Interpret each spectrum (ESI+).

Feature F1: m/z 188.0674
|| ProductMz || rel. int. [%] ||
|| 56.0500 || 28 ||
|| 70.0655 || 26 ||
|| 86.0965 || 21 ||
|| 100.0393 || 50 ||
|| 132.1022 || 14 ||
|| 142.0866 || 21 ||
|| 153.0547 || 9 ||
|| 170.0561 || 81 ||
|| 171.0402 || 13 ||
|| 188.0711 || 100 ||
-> Mass differences fit NH3 to 171.0402, H2O to 170.0561. Small ions: 171.0402 C6H7N2O4+, 170.0561 C6H8N3O3+, 100.0393 C4H6NO2+, 70.0655 C4H8N+, 56.0500 C3H6N+. Possible markers: 70.0655 (proline immonium). No confident formula. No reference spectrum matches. Eluted at 0.7 min.

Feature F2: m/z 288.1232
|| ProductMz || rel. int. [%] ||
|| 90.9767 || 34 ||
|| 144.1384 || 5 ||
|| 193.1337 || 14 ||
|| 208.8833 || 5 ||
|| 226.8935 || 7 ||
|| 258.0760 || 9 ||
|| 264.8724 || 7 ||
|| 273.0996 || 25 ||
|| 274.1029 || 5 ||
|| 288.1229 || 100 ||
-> Tentative composition C16H18NO4+. This scan alone may not settle the call. Eluted at 1.6 min.

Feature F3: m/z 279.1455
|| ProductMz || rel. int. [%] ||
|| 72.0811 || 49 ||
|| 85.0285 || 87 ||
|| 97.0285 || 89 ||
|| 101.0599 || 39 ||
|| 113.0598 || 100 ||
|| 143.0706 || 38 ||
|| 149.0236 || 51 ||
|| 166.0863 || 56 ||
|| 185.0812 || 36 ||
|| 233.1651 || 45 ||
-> Tentative composition C13H19N4O3+. This ion alone may not settle the call. Estimated probability 0.57. Eluted at 1.2 min.
Peak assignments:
  72.0811 = C4H10N+
  85.0285 = C4H5O2+
  97.0285 = C5H5O2+
  101.0599 = C5H9O2+
  113.0598 = C6H9O2+
  143.0706 = C7H11O3+
  149.0236 = C8H5O3+
  166.0863 = C9H12NO2+

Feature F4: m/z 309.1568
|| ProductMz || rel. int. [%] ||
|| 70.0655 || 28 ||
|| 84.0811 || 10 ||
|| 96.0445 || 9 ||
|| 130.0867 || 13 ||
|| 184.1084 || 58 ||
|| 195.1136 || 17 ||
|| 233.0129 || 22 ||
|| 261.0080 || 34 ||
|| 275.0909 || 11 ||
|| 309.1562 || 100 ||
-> Tentative composition C14H21N4O4+. This scan alone may not settle the call. Estimated probability 0.68. Eluted at 1.9 min.
Structure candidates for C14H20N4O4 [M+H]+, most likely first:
  O=C1NCC(=O)N2CCCC2C(=O)NCC(=O)N2CCCC12, p=16%
  O=C1CNC(=O)C2CCCN2C(=O)C2CCCN2C(=O)CN1 (in silico), p=5%
  not listed, p=79%
Peak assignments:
  70.0655 = C4H8N+
  84.0811 = C5H10N+
  96.0445 = C5H6NO+
  130.0867 = C6H12NO2+
  184.1084 = C8H14N3O2+
  195.1136 = C10H15N2O2+
  309.1562 = C14H21N4O4+ (precursor)

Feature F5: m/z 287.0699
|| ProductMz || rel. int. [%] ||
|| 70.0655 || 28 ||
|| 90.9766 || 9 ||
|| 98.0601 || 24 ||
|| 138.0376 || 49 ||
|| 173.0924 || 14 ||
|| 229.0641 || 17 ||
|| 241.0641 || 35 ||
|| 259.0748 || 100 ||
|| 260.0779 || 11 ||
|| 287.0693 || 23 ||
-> Tentative composition C11H15N2O5S+. This scan alone may not settle the call. Estimated probability 0.82. Eluted at 0.7 min.
Peak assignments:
  70.0655 = C4H8N+
  98.0601 = C5H8NO+
  138.0376 = C7H8NS+
  173.0924 = C7H13N2O3+
  229.0641 = C9H13N2O3S+
  241.0641 = C10H13N2O3S+
  259.0748 = C10H15N2O4S+
  287.0693 = C11H15N2O5S+ (precursor)

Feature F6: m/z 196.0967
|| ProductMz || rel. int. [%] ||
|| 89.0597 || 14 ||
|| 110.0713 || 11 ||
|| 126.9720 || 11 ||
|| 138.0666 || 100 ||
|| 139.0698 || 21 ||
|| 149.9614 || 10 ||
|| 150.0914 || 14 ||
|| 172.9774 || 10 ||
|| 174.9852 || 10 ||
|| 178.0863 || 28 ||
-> Tentative composition C10H14NO3+. Eluted at 2.0 min.

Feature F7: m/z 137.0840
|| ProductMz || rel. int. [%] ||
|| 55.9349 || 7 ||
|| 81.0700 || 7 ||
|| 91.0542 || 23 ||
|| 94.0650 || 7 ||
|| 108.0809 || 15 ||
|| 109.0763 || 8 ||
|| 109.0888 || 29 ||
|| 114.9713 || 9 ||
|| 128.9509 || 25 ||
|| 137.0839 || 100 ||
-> Mass differences fit CO to 109.0888. Small ions: 109.0763 C6H9N2+, 108.0809 C7H10N+, 94.0650 C6H8N+, 91.0542 C7H7+, 81.0700 C6H9+. Possible markers: 91.0542 (benzyl or tropylium). No confident formula. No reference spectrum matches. Eluted at 1.7 min.

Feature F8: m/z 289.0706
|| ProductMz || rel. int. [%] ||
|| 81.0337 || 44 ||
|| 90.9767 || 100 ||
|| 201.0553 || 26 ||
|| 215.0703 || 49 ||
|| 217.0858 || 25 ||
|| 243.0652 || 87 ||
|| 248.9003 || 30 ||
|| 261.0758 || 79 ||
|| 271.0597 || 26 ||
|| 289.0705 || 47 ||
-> Mass differences fit H2O to 271.0597, CO to 261.0758, CH2O2 to 243.0652, C2H2O3 to 215.0703. Small ions: 81.0337 C5H5O+. No confident formula. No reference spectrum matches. Eluted at 1.3 min.

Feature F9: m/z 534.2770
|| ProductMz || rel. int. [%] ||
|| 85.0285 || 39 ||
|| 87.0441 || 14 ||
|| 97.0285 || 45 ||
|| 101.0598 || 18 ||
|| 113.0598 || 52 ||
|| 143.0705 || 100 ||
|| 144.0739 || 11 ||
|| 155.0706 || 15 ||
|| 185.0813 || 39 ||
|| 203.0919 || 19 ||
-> Small ions: 155.0706 C8H11O3+, 143.0705 C7H11O3+, 113.0598 C6H9O2+, 101.0598 C5H9O2+, 97.0285 C5H5O2+, 87.0441 C4H7O2+, 85.0285 C4H5O2+. No confident formula. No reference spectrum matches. Eluted at 1.0 min.

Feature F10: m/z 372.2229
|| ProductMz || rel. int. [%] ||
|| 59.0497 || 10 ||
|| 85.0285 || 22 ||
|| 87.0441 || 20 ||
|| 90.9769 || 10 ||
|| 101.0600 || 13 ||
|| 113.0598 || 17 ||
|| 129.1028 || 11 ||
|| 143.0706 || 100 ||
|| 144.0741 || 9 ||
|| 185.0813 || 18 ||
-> Tentative composition C15H34NO9+. Estimated probability 0.64. Eluted at 1.7 min.
Structure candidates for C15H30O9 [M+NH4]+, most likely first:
  CC(O)COCC1OC(O)C(OCC(C)O)C(OCC(C)O)C1O, p=14%
  not listed, p=86%
Peak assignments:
  59.0497 = C3H7O+
  85.0285 = C4H5O2+
  87.0441 = C4H7O2+
  101.0600 = C5H9O2+
  113.0598 = C6H9O2+
  143.0706 = C7H11O3+
  185.0813 = C9H13O4+

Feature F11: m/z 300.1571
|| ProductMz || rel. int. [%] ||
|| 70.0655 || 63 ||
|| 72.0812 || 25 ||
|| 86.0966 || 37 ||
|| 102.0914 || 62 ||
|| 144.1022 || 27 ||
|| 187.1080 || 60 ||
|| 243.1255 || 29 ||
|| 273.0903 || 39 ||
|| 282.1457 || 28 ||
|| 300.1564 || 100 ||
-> Mass differences fit H2O to 282.1457. Small ions: 144.1022 C7H14NO2+, 102.0914 C5H12NO+, 86.0966 C5H12N+, 72.0812 C4H10N+, 70.0655 C4H8N+. Possible markers: 86.0966 (leucine or isoleucine immonium), 70.0655 (proline immonium). No confident formula. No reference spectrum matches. Eluted at 0.8 min.

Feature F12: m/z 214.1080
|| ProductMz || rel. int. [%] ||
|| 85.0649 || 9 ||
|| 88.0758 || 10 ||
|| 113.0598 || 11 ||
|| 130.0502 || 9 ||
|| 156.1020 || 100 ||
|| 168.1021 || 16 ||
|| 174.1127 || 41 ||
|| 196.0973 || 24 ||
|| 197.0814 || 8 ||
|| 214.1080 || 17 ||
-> C10H16NO4+; most likely C10H15NO4 as [M+H]+. No structure assigned. Estimated probability 0.75. Eluted at 1.2 min.
Peak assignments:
  85.0649 = C5H9O+
  88.0758 = C4H10NO+
  113.0598 = C6H9O2+
  130.0502 = C5H8NO3+
  156.1020 = C8H14NO2+
  168.1021 = C9H14NO2+
  196.0973 = C10H14NO3+
  197.0814 = C10H13O4+
  214.1080 = C10H16NO4+ (precursor)

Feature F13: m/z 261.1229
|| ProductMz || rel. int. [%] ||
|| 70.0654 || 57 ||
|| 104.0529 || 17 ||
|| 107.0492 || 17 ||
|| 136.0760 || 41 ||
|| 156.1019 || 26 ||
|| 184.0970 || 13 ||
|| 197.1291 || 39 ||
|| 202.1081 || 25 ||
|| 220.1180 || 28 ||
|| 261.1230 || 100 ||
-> [M+H]+ of C14H16N2O3; probably cyclo(tyrosyl-prolyl), O=C1NC(Cc2ccc(O)cc2)C(=O)N2CCCC12 or a near isomer. Estimated probability 0.73. Eluted at 1.5 min.
Structure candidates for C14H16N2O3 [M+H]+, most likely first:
  cyclo(tyrosyl-prolyl), O=C1NC(Cc2ccc(O)cc2)C(=O)N2CCCC12, p=13%
  not listed, p=87%
Peak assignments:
  70.0654 = C4H8N+
  107.0492 = C7H7O+
  136.0760 = C8H10NO+
  156.1019 = C8H14NO2+
  184.0970 = C9H14NO3+
  261.1230 = C14H17N2O3+ (precursor)

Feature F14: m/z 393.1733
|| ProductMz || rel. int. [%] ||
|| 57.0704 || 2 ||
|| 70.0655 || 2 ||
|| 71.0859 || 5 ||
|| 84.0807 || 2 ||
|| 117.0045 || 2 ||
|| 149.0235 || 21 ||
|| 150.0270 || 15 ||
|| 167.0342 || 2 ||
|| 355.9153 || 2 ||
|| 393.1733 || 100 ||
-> Small ions: 84.0807 C5H10N+, 71.0859 C5H11+, 70.0655 C4H8N+, 57.0704 C4H9+. No confident formula. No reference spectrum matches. Eluted at 0.7 min.

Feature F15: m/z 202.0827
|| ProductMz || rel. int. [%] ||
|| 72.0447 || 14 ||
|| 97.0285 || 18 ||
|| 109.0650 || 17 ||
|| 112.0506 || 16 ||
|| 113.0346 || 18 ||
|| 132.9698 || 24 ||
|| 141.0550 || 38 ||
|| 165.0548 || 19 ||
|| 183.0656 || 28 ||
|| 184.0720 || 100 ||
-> Mass differences fit H2O to 184.0720. Small ions: 141.0550 C7H9O3+, 113.0346 C4H5N2O2+, 112.0506 C4H6N3O+, 109.0650 C7H9O+, 97.0285 C5H5O2+, 72.0447 C3H6NO+. No confident formula. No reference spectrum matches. Eluted at 1.6 min.

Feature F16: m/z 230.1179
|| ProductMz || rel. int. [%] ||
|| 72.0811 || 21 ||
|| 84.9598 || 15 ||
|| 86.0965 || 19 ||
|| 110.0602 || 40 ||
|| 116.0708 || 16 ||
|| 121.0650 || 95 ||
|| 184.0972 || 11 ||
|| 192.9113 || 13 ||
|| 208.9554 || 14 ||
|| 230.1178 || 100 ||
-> C14H16NO2+; most likely C14H15NO2 as [M+H]+. No structure assigned. Estimated probability 0.72. Eluted at 1.8 min.
Structure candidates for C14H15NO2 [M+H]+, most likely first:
  Oc1ccc(CCNc2ccc(O)cc2)cc1 (in silico), p=9%
  4-[1-(4-hydroxyanilino)ethyl]phenol, CC(Nc1ccc(O)cc1)c1ccc(O)cc1, p=8%
  not listed, p=83%
Peak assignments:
  72.0811 = C4H10N+
  110.0602 = C6H8NO+
  116.0708 = C5H10NO2+
  121.0650 = C8H9O+
  230.1178 = C14H16NO2+ (precursor)

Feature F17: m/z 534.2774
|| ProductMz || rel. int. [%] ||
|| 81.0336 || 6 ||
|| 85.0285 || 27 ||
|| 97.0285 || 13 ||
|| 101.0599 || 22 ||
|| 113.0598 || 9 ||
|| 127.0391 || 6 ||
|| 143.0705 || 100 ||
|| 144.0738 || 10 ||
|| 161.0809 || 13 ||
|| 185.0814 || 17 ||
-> Tentative composition C21H44NO14+. Estimated probability 0.66. Eluted at 2.0 min.
Peak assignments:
  81.0336 = C5H5O+
  85.0285 = C4H5O2+
  97.0285 = C5H5O2+
  101.0599 = C5H9O2+
  113.0598 = C6H9O2+
  127.0391 = C6H7O3+
  143.0705 = C7H11O3+
  161.0809 = C7H13O4+
  185.0814 = C9H13O4+

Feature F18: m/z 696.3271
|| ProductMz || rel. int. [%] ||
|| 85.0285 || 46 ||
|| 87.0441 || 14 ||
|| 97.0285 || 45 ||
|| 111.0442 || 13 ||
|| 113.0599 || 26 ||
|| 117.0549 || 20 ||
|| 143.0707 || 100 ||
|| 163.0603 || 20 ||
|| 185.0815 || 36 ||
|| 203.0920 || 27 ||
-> C27H54NO19+; most likely C27H50O19 as [M+NH4]+. No structure assigned. Estimated probability 0.78. Eluted at 0.8 min.
Peak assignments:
  85.0285 = C4H5O2+
  87.0441 = C4H7O2+
  97.0285 = C5H5O2+
  111.0442 = C6H7O2+
  113.0599 = C6H9O2+
  117.0549 = C5H9O3+
  143.0707 = C7H11O3+
  163.0603 = C6H11O5+
  185.0815 = C9H13O4+
  203.0920 = C9H15O5+

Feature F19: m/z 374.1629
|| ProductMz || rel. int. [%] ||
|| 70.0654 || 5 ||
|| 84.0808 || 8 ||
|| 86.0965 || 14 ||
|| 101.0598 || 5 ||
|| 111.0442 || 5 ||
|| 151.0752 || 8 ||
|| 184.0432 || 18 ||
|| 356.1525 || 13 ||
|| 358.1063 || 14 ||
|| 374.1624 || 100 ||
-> Mass differences fit H2O to 356.1525. Small ions: 111.0442 C6H7O2+, 101.0598 C5H9O2+, 86.0965 C5H12N+, 84.0808 C5H10N+, 70.0654 C4H8N+. Possible markers: 86.0965 (leucine or isoleucine immonium), 84.0808 (lysine or pipecolate immonium), 70.0654 (proline immonium). No confident formula. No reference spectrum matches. Eluted at 2.0 min.

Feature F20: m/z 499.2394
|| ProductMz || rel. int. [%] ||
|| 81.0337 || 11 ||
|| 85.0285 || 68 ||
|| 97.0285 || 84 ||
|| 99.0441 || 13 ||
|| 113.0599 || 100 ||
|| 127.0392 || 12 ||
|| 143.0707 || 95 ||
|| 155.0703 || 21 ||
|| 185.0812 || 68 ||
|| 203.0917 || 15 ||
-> Candidate ion formulas, none certain: C21H39O13+ (score 0.61, explains 90%). Top candidate: [M+H]+ of C21H38O13. Under C21H39O13+: assigned ions: 203.0917 C9H15O5+, 185.0812 C9H13O4+, 155.0703 C8H11O3+, 143.0707 C7H11O3+, 127.0392 C6H7O3+, 113.0599 C6H9O2+, 99.0441 C5H7O2+, 97.0285 C5H5O2+, 85.0285 C4H5O2+, 81.0337 C5H5O+. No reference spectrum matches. Eluted at 0.8 min.

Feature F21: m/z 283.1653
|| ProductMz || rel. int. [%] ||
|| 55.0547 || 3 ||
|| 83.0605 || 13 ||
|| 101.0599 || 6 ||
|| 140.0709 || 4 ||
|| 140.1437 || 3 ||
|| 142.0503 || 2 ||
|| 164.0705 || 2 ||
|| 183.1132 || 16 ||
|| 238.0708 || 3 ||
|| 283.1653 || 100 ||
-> C14H23N2O4+; most likely C14H22N2O4 as [M+H]+. No structure assigned. This scan alone may not settle the call. Estimated probability 0.72. Eluted at 1.1 min.
Peak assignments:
  55.0547 = C4H7+
  83.0605 = C4H7N2+
  101.0599 = C5H9O2+
  140.0709 = C7H10NO2+
  140.1437 = C9H18N+
  142.0503 = C6H8NO3+
  164.0705 = C9H10NO2+
  183.1132 = C9H15N2O2+
  283.1653 = C14H23N2O4+ (precursor)

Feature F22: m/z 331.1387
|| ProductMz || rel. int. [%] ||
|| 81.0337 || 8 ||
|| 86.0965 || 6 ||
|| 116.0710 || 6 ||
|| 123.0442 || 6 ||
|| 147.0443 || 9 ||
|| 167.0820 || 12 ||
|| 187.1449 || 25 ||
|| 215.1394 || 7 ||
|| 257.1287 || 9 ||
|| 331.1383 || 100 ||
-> Small ions: 167.0820 C8H11N2O2+, 123.0442 C7H7O2+, 116.0710 C5H10NO2+, 86.0965 C5H12N+, 81.0337 C5H5O+. Possible markers: 86.0965 (leucine or isoleucine immonium). No confident formula. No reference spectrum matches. Eluted at 1.9 min.

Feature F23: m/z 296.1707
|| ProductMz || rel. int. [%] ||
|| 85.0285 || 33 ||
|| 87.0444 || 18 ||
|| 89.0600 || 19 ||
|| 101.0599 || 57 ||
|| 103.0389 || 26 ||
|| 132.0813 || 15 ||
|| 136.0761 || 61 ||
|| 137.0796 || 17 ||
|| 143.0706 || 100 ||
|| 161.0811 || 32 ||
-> The ion is C12H26NO7+. This scan alone may not settle the call. Estimated probability 0.91. Eluted at 2.0 min.
Peak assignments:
  85.0285 = C4H5O2+
  87.0444 = C4H7O2+
  89.0600 = C4H9O2+
  101.0599 = C5H9O2+
  103.0389 = C4H7O3+
  143.0706 = C7H11O3+
  161.0811 = C7H13O4+

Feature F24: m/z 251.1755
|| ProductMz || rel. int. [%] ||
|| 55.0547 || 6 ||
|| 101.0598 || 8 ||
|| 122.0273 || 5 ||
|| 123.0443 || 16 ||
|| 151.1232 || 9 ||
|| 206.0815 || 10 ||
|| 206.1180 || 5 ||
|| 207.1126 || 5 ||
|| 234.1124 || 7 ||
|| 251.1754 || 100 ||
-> Tentative composition C14H23N2O2+. Estimated probability 0.73. Eluted at 2.0 min.
Peak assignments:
  55.0547 = C4H7+
  101.0598 = C5H9O2+
  123.0443 = C7H7O2+
  151.1232 = C9H15N2+
  206.1180 = C12H16NO2+
  207.1126 = C11H15N2O2+
  251.1754 = C14H23N2O2+ (precursor)

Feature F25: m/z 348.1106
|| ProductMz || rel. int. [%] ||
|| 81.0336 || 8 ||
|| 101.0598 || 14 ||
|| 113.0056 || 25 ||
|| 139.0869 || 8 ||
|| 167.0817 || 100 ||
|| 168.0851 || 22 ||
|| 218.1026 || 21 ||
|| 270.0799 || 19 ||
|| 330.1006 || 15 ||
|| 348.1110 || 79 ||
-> Mass differences fit H2O to 330.1006. Small ions: 167.0817 C8H11N2O2+, 139.0869 C7H11N2O+, 101.0598 C5H9O2+, 81.0336 C5H5O+. Candidate ion formulas, none certain: C17H19ClN3O3+ (score 0.15, explains 62%). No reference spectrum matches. Eluted at 1.9 min.

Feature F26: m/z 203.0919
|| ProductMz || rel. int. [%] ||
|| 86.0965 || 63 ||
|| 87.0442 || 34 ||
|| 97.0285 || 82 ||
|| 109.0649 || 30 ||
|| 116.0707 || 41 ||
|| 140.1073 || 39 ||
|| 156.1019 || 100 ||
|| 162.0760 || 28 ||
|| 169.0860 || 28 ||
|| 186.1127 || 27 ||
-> Small ions: 162.0760 C6H12NO4+, 140.1073 C8H14NO+, 109.0649 C7H9O+, 97.0285 C5H5O2+, 87.0442 C4H7O2+. No confident formula. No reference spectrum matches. Eluted at 0.9 min.

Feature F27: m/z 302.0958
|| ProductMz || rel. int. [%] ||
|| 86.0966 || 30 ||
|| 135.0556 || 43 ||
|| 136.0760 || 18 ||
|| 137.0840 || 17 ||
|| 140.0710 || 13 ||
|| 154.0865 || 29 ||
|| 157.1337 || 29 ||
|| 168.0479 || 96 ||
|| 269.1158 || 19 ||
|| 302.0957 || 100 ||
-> [M+H]+ of C15H15N3O2S; best candidate, uncertain: Cc1c[nH]c(CSc2nc3ccc(O)cc3[nH]2)c(C)c1=O. Estimated probability 0.52. Eluted at 2.0 min.
Structure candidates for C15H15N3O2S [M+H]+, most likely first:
  Cc1c[nH]c(CSc2nc3ccc(O)cc3[nH]2)c(C)c1=O, p=52%
  COc1ccnc(CSc2nc3c(O)cccc3[nH]2)c1C (in silico), p=4%
  not listed, p=44%
Peak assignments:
  135.0556 = C7H7N2O+
  136.0760 = C8H10NO+
  137.0840 = C8H11NO+•
  140.0710 = C7H10NO2+
  154.0865 = C8H12NO2+
  168.0479 = C8H10NOS+
  269.1158 = C15H15N3O2+•
  302.0957 = C15H16N3O2S+ (precursor)

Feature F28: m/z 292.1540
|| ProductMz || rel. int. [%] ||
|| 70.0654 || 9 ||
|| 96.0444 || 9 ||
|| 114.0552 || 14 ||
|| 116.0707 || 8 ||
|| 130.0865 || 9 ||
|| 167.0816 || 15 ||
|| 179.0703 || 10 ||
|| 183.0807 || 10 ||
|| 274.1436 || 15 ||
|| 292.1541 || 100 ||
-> C16H22NO4+; most likely C16H21NO4 as [M+H]+. No structure assigned. This scan alone may not settle the call. Estimated probability 0.73. Eluted at 1.1 min.
Peak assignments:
  70.0654 = C4H8N+
  96.0444 = C5H6NO+
  114.0552 = C5H8NO2+
  116.0707 = C5H10NO2+
  130.0865 = C6H12NO2+
  179.0703 = C10H11O3+
  183.0807 = C13H11O+
  274.1436 = C16H20NO3+
  292.1541 = C16H22NO4+ (precursor)

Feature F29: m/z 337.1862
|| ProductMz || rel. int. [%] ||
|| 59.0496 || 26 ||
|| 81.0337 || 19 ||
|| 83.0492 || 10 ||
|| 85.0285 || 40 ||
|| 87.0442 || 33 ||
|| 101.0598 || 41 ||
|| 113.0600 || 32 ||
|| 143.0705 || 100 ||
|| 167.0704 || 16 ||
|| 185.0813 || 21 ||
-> Candidate ion formulas, none certain: C15H29O8+ (score 0.81, explains 90%). Top candidate: [M+H]+ of C15H28O8. Under C15H29O8+: peaks explained: 185.0813 C9H13O4+, 167.0704 C9H11O3+, 143.0705 C7H11O3+, 113.0600 C6H9O2+, 101.0598 C5H9O2+, 87.0442 C4H7O2+, 85.0285 C4H5O2+, 83.0492 C5H7O+, 81.0337 C5H5O+, 59.0496 C3H7O+. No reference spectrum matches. Eluted at 1.8 min.

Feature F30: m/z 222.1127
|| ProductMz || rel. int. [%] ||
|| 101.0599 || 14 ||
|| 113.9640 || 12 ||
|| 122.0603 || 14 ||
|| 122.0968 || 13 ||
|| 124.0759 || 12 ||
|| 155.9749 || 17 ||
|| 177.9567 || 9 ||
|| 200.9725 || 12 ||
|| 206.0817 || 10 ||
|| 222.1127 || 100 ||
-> C12H16NO3+; most likely C12H15NO3 as [M+H]+. No structure assigned. Estimated probability 0.81. Eluted at 0.8 min.
Peak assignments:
  101.0599 = C5H9O2+
  122.0603 = C7H8NO+
  122.0968 = C8H12N+
  124.0759 = C7H10NO+
  206.0817 = C11H12NO3+
  222.1127 = C12H16NO3+ (precursor)

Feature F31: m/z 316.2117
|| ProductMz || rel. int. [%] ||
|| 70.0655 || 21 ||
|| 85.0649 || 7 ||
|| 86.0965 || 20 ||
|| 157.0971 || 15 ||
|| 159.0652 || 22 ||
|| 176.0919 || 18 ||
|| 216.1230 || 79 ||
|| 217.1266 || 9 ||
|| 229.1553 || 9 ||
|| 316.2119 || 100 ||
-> [M+H]+ of C16H29NO5; best candidate, uncertain: COC(=O)CCC(=O)OCCN1C(C)(C)CC(O)CC1(C)C. Estimated probability 0.53. Eluted at 1.4 min.
Structure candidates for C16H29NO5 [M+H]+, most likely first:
  COC(=O)CCC(=O)OCCN1C(C)(C)CC(O)CC1(C)C, p=53%
  C=C(CC(=O)OC)OOCCN1C(C)(C)CC(O)CC1(C)C, p=4%
  not listed, p=43%
Peak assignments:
  70.0655 = C4H8N+
  85.0649 = C5H9O+
  86.0965 = C5H12N+
  159.0652 = C7H11O4+
  176.0919 = C7H14NO4+
  216.1230 = C10H18NO4+
  316.2119 = C16H30NO5+ (precursor)

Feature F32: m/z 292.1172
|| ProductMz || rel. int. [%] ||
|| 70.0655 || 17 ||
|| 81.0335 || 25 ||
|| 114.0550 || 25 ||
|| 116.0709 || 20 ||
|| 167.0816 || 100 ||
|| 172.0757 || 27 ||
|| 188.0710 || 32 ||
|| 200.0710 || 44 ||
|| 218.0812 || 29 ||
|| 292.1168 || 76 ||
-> Tentative composition C15H18NO5+. This scan alone may not settle the call. Estimated probability 0.58. Eluted at 0.9 min.
Peak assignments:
  70.0655 = C4H8N+
  81.0335 = C5H5O+
  114.0550 = C5H8NO2+
  116.0709 = C5H10NO2+
  172.0757 = C11H10NO+
  188.0710 = C11H10NO2+
  200.0710 = C12H10NO2+
  218.0812 = C12H12NO3+
  292.1168 = C15H18NO5+ (precursor)

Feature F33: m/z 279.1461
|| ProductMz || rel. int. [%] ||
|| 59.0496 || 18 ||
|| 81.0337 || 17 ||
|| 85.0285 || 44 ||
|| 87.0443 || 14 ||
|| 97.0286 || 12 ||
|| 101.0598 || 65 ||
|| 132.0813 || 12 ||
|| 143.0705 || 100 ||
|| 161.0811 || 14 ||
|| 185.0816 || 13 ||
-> Small ions: 161.0811 C7H13O4+, 143.0705 C7H11O3+, 132.0813 C9H10N+, 101.0598 C5H9O2+, 87.0443 C4H7O2+, 85.0285 C4H5O2+, 81.0337 C5H5O+, 59.0496 C3H7O+. No confident formula. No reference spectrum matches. Eluted at 1.9 min.

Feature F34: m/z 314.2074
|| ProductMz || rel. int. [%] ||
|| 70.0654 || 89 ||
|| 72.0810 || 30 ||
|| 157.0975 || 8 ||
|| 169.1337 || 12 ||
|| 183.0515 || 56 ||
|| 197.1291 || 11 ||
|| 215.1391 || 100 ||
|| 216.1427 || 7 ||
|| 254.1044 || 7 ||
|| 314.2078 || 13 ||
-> [M+H]+ of C15H27N3O4; a weak lead is Val-Pro-Val, CC(C)C(N)C(=O)N1CCCC1C(=O)NC(C(=O)O)C(C)C or something close to it. Estimated probability 0.53. Eluted at 1.1 min.
Structure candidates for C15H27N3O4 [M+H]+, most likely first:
  Val-Pro-Val, CC(C)C(N)C(=O)N1CCCC1C(=O)NC(C(=O)O)C(C)C, p=53%
  not listed, p=47%
Peak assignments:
  70.0654 = C4H8N+
  72.0810 = C4H10N+
  157.0975 = C7H13N2O2+
  169.1337 = C9H17N2O+
  197.1291 = C10H17N2O2+
  215.1391 = C10H19N2O3+
  314.2078 = C15H28N3O4+ (precursor)

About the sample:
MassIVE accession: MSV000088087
